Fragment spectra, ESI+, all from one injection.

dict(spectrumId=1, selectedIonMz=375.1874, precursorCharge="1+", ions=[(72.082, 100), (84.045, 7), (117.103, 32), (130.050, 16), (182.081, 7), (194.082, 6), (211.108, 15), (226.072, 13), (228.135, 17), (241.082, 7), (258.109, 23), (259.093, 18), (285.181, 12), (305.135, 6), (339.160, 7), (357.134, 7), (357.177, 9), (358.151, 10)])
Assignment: [M+H]+ of C15H26N4O7; a weak lead is Val-Gln-Glu, CC(C)C(N)C(=O)NC(CCC(N)=O)C(=O)NC(CCC(=O)O)C(=O)O or something close to it. Confidence 0.51. Retention time: 4.7 min.
Peaks: m/z 305.135 C12H21N2O7+ loss of C3H6N2 | m/z 285.181 C14H25N2O4+ loss of CH2N2O3 | m/z 259.093 C10H15N2O6+ | m/z 258.109 C10H16N3O5+ | m/z 241.082 C10H13N2O5+ | m/z 228.135 C10H18N3O3+ | m/z 226.072 C10H12NO5+ | m/z 211.108 C10H15N2O3+ | m/z 194.082 C10H12NO3+ | m/z 182.081 C9H12NO3+ | m/z 130.050 C5H8NO3+ | m/z 117.103 C5H13N2O+ | m/z 84.045 C4H6NO+ | m/z 72.082 C4H10N+

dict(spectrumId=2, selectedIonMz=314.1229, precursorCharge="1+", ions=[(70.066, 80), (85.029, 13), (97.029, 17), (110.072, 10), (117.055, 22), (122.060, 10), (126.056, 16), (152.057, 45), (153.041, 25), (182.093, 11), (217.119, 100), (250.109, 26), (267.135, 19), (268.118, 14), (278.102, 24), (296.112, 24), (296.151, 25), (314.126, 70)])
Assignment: Ion formula probably C14H20NO7+. This ion alone may not settle the call. Retention time: 4.7 min.

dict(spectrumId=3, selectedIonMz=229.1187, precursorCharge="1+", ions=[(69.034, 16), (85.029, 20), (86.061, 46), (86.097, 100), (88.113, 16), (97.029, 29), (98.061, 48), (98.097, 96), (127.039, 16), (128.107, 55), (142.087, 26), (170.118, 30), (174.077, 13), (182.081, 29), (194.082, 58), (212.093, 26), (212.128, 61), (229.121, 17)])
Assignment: Ion formula probably C10H17N2O4+. Confidence 0.82. Retention time: 4.7 min.
Peaks: m/z 229.121 C10H17N2O4+ (precursor) | m/z 212.093 C10H14NO4+ loss of NH3 | m/z 194.082 C10H12NO3+ loss of H2O + NH3 | m/z 182.081 C9H12NO3+ loss of CH5NO | m/z 174.077 C7H12NO4+ loss of C3H5N | m/z 170.118 C9H16NO2+ loss of CHNO2 | m/z 142.087 C7H12NO2+ loss of C3H5NO2 | m/z 128.107 C7H14NO+ | m/z 127.039 C6H7O3+ | m/z 98.097 C6H12N+ | m/z 98.061 C5H8NO+ | m/z 97.029 C5H5O2+ | m/z 88.113 C5H14N+ | m/z 86.097 C5H12N+ | m/z 86.061 C4H8NO+ | m/z 85.029 C4H5O2+ | m/z 69.034 C4H5O+

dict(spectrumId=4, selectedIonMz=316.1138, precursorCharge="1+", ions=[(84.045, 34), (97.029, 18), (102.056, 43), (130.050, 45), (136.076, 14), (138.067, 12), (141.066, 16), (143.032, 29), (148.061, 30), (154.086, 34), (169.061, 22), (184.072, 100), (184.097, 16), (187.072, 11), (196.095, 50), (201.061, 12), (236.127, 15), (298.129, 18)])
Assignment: Precursor loses C5H7NO3 to 187.072, C5H8O4 to 184.072. Formula candidates: C12H18N3O7+ (score 0.66, explains 77%). If right, neutral C12H17N3O7, [M+H]+. If C12H18N3O7+: fragment formulas: 187.072 C7H11N2O4+, 184.097 C9H14NO3+, 184.072 C7H10N3O3+, 169.061 C7H9N2O3+, 154.086 C8H12NO2+, 148.061 C5H10NO4+, 141.066 C6H9N2O2+, 138.067 C6H8N3O+, 136.076 C8H10NO+, 130.050 C5H8NO3+, 102.056 C4H8NO2+, 97.029 C5H5O2+, 84.045 C4H6NO+. Retention time: 4.6 min.

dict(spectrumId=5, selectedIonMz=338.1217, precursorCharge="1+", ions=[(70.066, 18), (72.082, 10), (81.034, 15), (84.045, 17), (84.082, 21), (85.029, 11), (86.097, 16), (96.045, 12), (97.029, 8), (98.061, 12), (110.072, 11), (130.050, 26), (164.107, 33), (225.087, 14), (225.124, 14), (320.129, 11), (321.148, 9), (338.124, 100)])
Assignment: Low-mass fragments fit 130.050 C5H8NO3+, 110.072 C5H8N3+, 98.061 C5H8NO+, 97.029 C5H5O2+, 96.045 C5H6NO+, 86.097 C5H12N+, 85.029 C4H5O2+, 84.082 C5H10N+, 84.045 C4H6NO+, 81.034 C5H5O+, 72.082 C4H10N+, 70.066 C4H8N+. Possible markers: 110.072 (histidine immonium), 86.097 (leucine or isoleucine immonium), 84.082 (lysine or pipecolate immonium). Retention time: 4.7 min.

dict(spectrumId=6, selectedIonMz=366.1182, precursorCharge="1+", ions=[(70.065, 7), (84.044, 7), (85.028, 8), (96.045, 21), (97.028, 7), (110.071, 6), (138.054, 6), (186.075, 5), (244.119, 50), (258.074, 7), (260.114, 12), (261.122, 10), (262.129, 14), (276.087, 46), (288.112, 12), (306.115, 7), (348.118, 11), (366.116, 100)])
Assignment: Low-mass fragments fit 96.045 C5H6NO+, 85.028 C4H5O2+, 84.044 C4H6NO+, 70.065 C4H8N+. Retention time: 4.7 min.

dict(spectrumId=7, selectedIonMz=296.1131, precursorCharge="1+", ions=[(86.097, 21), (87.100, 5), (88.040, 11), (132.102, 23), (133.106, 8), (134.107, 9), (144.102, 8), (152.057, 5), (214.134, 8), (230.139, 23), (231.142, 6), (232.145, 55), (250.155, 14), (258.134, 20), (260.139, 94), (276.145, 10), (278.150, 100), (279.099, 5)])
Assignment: Low-mass fragments fit 144.102 C7H14NO2+, 132.102 C6H14NO2+, 88.040 C3H6NO2+, 86.097 C5H12N+. Possible markers: 86.097 (leucine or isoleucine immonium). Retention time: 4.6 min.

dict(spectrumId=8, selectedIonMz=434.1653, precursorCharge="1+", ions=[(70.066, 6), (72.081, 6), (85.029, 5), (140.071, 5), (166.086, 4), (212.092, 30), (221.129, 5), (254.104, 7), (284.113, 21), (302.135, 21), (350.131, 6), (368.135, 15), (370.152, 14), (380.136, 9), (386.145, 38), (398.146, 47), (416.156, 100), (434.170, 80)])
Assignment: Precursor loses H2O to 416.156, 2 H2O to 398.146, CH2O2 + H2O to 370.152. Low-mass fragments fit 72.081 C4H10N+, 70.066 C4H8N+. Retention time: 4.6 min.

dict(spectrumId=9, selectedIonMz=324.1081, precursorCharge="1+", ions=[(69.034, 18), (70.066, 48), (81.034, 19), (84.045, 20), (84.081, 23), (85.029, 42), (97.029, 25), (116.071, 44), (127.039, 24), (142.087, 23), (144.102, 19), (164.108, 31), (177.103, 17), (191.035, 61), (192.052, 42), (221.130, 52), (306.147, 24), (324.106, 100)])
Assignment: Low-mass fragments fit 164.108 C10H14NO+, 144.102 C7H14NO2+, 142.087 C7H12NO2+, 127.039 C6H7O3+, 116.071 C5H10NO2+, 97.029 C5H5O2+, 85.029 C4H5O2+, 84.081 C5H10N+, 84.045 C4H6NO+, 81.034 C5H5O+, 70.066 C4H8N+, 69.034 C4H5O+. Possible markers: 84.081 (lysine or pipecolate immonium), 84.045 (glutamate or glutamine fragment), 70.066 (proline immonium). Retention time: 4.7 min.

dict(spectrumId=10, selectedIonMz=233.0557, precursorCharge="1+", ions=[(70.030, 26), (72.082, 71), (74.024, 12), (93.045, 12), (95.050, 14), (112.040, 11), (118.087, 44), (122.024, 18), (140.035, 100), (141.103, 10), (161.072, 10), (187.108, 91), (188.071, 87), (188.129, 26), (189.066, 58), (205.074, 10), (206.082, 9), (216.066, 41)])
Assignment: Precursor loses CO2 to 189.066. Low-mass fragments fit 140.035 C6H6NO3+, 112.040 C5H6NO2+, 95.050 C6H7O+, 93.045 C5H5N2+, 74.024 C2H4NO2+, 70.030 C3H4NO+. Retention time: 4.7 min.

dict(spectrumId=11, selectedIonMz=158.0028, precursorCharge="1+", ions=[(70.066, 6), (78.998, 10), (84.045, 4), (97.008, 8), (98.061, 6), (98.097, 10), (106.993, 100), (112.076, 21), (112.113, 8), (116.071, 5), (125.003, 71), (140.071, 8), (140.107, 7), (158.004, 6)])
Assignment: Unknown. Retention time: 4.7 min.

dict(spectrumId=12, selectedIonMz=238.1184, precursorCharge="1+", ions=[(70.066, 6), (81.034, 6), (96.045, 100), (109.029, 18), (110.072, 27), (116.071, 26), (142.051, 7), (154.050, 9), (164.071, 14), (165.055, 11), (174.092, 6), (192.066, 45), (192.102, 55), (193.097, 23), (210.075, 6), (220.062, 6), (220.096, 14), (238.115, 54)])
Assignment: Precursor loses CH3NO to 193.097. Low-mass fragments fit 154.050 C7H8NO3+, 142.051 C6H8NO3+, 116.071 C5H10NO2+, 110.072 C5H8N3+, 109.029 C6H5O2+, 96.045 C5H6NO+, 81.034 C5H5O+, 70.066 C4H8N+. Possible markers: 110.072 (histidine immonium). Retention time: 4.6 min.

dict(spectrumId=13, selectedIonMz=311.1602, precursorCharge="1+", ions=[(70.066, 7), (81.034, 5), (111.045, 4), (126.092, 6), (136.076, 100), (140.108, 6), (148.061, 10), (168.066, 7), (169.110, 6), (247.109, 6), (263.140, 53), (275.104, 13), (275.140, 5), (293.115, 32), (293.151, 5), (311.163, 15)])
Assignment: Ion formula probably C15H23N2O5+. This ion alone may not settle the call. Confidence 0.77. Retention time: 4.7 min.
Peaks: m/z 311.163 C15H23N2O5+ (precursor) | m/z 293.151 C15H21N2O4+ loss of H2O | m/z 275.140 C15H19N2O3+ loss of 2 H2O | m/z 263.140 C14H19N2O3+ loss of CH4O2 | m/z 247.109 C13H15N2O3+ loss of C2H8O2 | m/z 168.066 C8H10NO3+ | m/z 148.061 C5H10NO4+ | m/z 140.108 C8H14NO+ | m/z 136.076 C8H10NO+ | m/z 126.092 C7H12NO+ | m/z 111.045 C6H7O2+ | m/z 81.034 C5H5O+ | m/z 70.066 C4H8N+

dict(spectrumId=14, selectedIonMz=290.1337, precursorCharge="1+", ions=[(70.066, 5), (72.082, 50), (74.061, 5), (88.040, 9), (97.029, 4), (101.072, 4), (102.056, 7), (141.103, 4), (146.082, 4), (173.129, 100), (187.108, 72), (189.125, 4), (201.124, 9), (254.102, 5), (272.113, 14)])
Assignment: Low-mass fragments fit 173.129 C8H17N2O2+, 102.056 C4H8NO2+, 88.040 C3H6NO2+, 72.082 C4H10N+, 70.066 C4H8N+. Retention time: 4.7 min.

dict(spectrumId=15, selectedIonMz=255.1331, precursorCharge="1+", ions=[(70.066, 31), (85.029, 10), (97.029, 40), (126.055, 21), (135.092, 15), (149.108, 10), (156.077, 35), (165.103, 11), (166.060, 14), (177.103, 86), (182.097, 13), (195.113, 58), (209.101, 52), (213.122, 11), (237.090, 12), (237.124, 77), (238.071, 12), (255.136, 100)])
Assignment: Ion formula probably C12H19N2O4+. This ion alone may not settle the call. Confidence 0.87. Retention time: 4.6 min.
Peaks: m/z 255.136 C12H19N2O4+ (precursor) | m/z 237.124 C12H17N2O3+ loss of H2O | m/z 195.113 C10H15N2O2+ loss of C2H4O2 | m/z 177.103 C10H13N2O+ loss of C2H6O3 | m/z 165.103 C9H13N2O+ loss of C3H6O3 | m/z 149.108 C9H13N2+ | m/z 135.092 C8H11N2+ | m/z 126.055 C6H8NO2+ | m/z 97.029 C5H5O2+ | m/z 85.029 C4H5O2+ | m/z 70.066 C4H8N+

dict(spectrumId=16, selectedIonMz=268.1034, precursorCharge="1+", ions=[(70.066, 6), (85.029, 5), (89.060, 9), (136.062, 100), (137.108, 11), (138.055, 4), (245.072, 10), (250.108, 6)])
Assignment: Likely formula C10H13N5O4 ([M+H]+, ion C10H14N5O4+). Confidence 0.85. Retention time: 4.7 min.
Peaks: m/z 138.055 C7H8NO2+ | m/z 137.108 C8H13N2+ | m/z 136.062 C5H6N5+ | m/z 89.060 C4H9O2+ | m/z 85.029 C4H5O2+ | m/z 70.066 C4H8N+
Candidates for C10H13N5O4 [M+H]+, with the chance of each: 0.20 Adenosine, Nc1ncnc2c1ncn2C1OC(CO)C(O)C1O | 0.04 2-(hydroxymethyl)-5-(2-imino-1H-purin-9-yl)oxolane-3,4-diol, N=c1nc2c(c[nH]1)ncn2C1OC(CO)C(O)C1O | 0.03 2-(6-aminopurin-9-yl)-5-methoxyoxolane-3,4-diol, COC1OC(n2cnc3c(N)ncnc32)C(O)C1O | 0.73 none of these

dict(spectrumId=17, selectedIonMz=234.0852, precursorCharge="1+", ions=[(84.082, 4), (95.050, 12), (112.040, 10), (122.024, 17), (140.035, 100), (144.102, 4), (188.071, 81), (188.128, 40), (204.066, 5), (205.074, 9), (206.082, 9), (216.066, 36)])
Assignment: The ion is C9H13N3NaO3+. This ion alone may not settle the call. Some main peaks are unassigned, so the spectrum may be mixed. Retention time: 4.6 min.

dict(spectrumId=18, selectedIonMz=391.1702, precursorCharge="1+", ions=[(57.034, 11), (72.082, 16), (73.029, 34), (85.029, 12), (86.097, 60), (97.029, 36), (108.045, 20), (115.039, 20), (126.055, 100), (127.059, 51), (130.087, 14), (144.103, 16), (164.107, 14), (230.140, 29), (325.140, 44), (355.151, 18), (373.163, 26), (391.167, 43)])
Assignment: Ion formula probably C16H27N2O9+. A better scan would help confirm this. Confidence 0.64. Retention time: 4.7 min.
Peaks: m/z 373.163 C16H25N2O8+ loss of H2O | m/z 355.151 C16H23N2O7+ loss of 2 H2O | m/z 325.140 C15H21N2O6+ loss of CH6O3 | m/z 230.140 C11H20NO4+ | m/z 164.107 C10H14NO+ | m/z 144.103 C7H14NO2+ | m/z 130.087 C6H12NO2+ | m/z 126.055 C6H8NO2+ | m/z 115.039 C5H7O3+ | m/z 108.045 C6H6NO+ | m/z 97.029 C5H5O2+ | m/z 86.097 C5H12N+ | m/z 85.029 C4H5O2+ | m/z 73.029 C3H5O2+ | m/z 72.082 C4H10N+ | m/z 57.034 C3H5O+

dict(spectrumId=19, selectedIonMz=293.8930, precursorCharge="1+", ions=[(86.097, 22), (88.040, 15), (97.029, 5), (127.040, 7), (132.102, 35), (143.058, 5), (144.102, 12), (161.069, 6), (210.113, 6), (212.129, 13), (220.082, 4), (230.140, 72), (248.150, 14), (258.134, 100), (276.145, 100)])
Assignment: Low-mass fragments fit 88.040 C3H6NO2+, 86.097 C5H12N+. Possible markers: 86.097 (leucine or isoleucine immonium). Retention time: 4.6 min.

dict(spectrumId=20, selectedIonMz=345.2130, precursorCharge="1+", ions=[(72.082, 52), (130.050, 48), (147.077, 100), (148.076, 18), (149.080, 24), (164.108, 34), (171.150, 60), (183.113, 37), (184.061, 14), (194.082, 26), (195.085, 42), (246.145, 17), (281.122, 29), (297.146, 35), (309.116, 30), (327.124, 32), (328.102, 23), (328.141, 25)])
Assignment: Ion formula probably C15H29N4O5+. This ion alone may not settle the call. Confidence 0.75. Retention time: 4.7 min.
Peaks: m/z 246.145 C10H20N3O4+ loss of C5H9NO | m/z 184.061 C8H10NO4+ | m/z 183.113 C9H15N2O2+ | m/z 171.150 C9H19N2O+ | m/z 164.108 C10H14NO+ | m/z 148.076 C9H10NO+ | m/z 147.077 C5H11N2O3+ | m/z 130.050 C5H8NO3+ | m/z 72.082 C4H10N+

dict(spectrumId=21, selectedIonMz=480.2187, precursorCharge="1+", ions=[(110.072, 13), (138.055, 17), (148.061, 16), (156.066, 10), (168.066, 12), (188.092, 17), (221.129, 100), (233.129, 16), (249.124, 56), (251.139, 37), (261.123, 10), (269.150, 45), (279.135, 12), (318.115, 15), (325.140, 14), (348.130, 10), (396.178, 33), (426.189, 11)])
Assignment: Precursor loses 3 H2O to 426.189. Low-mass fragments fit 168.066 C8H10NO3+, 110.072 C5H8N3+. Retention time: 4.7 min.

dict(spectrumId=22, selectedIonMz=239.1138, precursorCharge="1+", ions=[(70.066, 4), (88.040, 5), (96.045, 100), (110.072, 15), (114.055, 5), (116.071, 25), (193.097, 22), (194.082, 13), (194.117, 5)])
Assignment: Precursor loses C5H7NO3 to 110.072. Formula candidates: C10H15N4O3+ (score 0.76, explains 95%). If right, neutral C10H14N4O3, [M+H]+. If C10H15N4O3+: fragments: 116.071 C5H10NO2+, 114.055 C5H8NO2+, 110.072 C5H8N3+, 96.045 C5H6NO+, 88.040 C3H6NO2+, 70.066 C4H8N+. Retention time: 4.7 min.

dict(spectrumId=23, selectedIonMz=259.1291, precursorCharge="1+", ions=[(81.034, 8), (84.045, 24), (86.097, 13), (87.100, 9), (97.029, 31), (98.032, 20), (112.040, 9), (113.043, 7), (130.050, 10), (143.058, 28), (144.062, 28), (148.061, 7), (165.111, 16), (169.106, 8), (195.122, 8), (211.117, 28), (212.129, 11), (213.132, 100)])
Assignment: Low-mass fragments fit 130.050 C5H8NO3+, 112.040 C5H6NO2+, 97.029 C5H5O2+, 86.097 C5H12N+, 84.045 C4H6NO+, 81.034 C5H5O+. Possible markers: 84.045 (glutamate or glutamine fragment). Retention time: 4.7 min.

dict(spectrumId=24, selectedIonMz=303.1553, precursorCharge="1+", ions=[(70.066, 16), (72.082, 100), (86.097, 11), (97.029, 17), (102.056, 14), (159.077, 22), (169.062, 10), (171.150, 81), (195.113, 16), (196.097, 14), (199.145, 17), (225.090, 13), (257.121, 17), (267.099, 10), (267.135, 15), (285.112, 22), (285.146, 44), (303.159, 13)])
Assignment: Ion formula probably C13H23N2O6+. This ion alone may not settle the call. Confidence 0.77. Retention time: 4.7 min.
Peaks: m/z 303.159 C13H23N2O6+ (precursor) | m/z 285.146 C13H21N2O5+ loss of H2O | m/z 267.135 C13H19N2O4+ loss of 2 H2O | m/z 199.145 C10H19N2O2+ | m/z 196.097 C10H14NO3+ | m/z 195.113 C10H15N2O2+ | m/z 171.150 C9H19N2O+ | m/z 169.062 C7H9N2O3+ | m/z 159.077 C6H11N2O3+ | m/z 102.056 C4H8NO2+ | m/z 97.029 C5H5O2+ | m/z 86.097 C5H12N+ | m/z 72.082 C4H10N+ | m/z 70.066 C4H8N+

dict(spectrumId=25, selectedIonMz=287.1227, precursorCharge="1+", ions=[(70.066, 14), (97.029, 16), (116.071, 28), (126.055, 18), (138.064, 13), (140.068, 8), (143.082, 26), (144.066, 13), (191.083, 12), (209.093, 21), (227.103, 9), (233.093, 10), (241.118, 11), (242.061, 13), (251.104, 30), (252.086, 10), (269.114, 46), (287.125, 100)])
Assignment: Precursor loses H2O to 269.114, 2 H2O to 251.104, CH2O2 to 241.118, C2H4O2 to 227.103. Formula candidates: C12H19N2O6+ (score 0.89, explains 80%); C11H16N6NaO2+ (score 0.10, explains 80%). If right, neutral C12H18N2O6, [M+H]+. If C12H19N2O6+: peaks explained: 269.114 C12H17N2O5+, 251.104 C12H15N2O4+, 233.093 C12H13N2O3+, 227.103 C10H15N2O4+, 209.093 C10H13N2O3+, 191.083 C10H11N2O2+, 144.066 C6H10NO3+, 143.082 C6H11N2O2+, 126.055 C6H8NO2+, 116.071 C5H10NO2+, 97.029 C5H5O2+, 70.066 C4H8N+. Retention time: 4.7 min.

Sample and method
Source given for the study: cereal vinegar sediment (food)
MS platform: Q Exactive HF-X
Study design: Untargeted LC-MS/MS profiling of the metabolite composition of cereal vinegar sediment, a precipitate from traditional grain vinegar. Runs are replicate extracts of the same sediment in positive mode; the hepatoprotective mouse study is not part of these runs.
Method: positive mode, HSS T3, Q Exactive HF-X
Extract: 80% methanol
Material: cereal vinegar sediment
Data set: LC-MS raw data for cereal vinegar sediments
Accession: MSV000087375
